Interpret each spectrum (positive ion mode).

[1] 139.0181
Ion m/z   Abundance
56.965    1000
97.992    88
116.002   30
Reads as inorganic or metal-containing ion. A better scan would help confirm this. Confidence 0.78. Retention time: 517 s.

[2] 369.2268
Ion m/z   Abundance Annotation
91.888    48
93.944    45
111.044   103       C6H7O2+
134.910   44
137.060   320       C8H9O2+
161.096   43        C11H13O+
197.801   39
209.116   188       C10H18NaO3+ (loss of C8H16O3)
245.778   40
249.186   56        C16H25O2+ (loss of C2H9NaO4)
277.180   309       C17H25O3+ (loss of CH9NaO3)
281.136   1000      C13H22NaO5+ (loss of C5H12O)
295.191   82        C17H27O4+ (loss of CH7NaO2)
351.218   58
358.749   38
369.227   577       C18H34NaO6+ (precursor)
Best ion formula, uncertain: C18H34NaO6+. Confidence 0.59. Retention time: 521 s.

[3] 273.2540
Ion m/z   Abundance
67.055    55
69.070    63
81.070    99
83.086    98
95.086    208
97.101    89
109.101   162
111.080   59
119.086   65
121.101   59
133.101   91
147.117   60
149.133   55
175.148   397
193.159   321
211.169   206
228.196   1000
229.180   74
Neutral losses: C2H7N to 228.196. Ranked ion formulas (unconfirmed): C15H33N2O2+, score 0.62. If right, neutral C15H32N2O2, [M+H]+. Assuming C15H33N2O2+: assigned ions: 228.196 C13H26NO2+, 149.133 C11H17+, 147.117 C11H15+, 133.101 C10H13+, 121.101 C9H13+, 119.086 C9H11+, 111.080 C7H11O+, 109.101 C8H13+, 97.101 C7H13+, 95.086 C7H11+, 83.086 C6H11+, 81.070 C6H9+, 69.070 C5H9+, 67.055 C5H7+. Retention time: 521 s.

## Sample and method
Mass spectrometer: Q Exactive
Run details: method: reverse phase C18, positive ESI, Q Exactive; extract: methanol-water 1:1; material: Pickles
Project: Burger ingredients common human diet
Tags: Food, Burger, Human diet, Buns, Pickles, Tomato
